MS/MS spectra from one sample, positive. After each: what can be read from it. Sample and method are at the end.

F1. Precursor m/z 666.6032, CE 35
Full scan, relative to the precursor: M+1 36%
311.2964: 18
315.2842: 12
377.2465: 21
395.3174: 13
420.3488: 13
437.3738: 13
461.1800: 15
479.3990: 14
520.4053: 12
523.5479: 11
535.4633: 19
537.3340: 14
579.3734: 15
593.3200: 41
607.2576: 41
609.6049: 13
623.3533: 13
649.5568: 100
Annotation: Ion formula probably C41H80NO5+. This scan alone may not settle the call. Some main peaks are unassigned, so the spectrum may be mixed. RT 97.0 min.

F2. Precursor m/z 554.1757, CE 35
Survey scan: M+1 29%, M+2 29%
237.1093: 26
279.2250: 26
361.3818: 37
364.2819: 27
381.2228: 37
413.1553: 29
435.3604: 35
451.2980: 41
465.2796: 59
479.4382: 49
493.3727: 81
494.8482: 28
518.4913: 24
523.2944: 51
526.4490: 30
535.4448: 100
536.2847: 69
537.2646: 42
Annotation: Losses from the precursor: C2H8NO4P to 413.1553. RT 97.1 min.

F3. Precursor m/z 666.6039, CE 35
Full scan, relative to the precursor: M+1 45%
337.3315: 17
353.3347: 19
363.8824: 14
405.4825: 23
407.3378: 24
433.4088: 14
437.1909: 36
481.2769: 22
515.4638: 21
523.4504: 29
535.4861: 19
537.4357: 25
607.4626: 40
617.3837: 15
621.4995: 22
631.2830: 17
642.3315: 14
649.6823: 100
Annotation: Ion formula probably C41H80NO5+. This scan alone may not settle the call. Some main peaks are unassigned, so the spectrum may be mixed. RT 97.0 min.

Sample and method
Instrument: LTQ-FT (Thermo Fisher Scientific)
Sample metadata: a blank or control run
Dataset: LC-MS analysis of parsley
Repository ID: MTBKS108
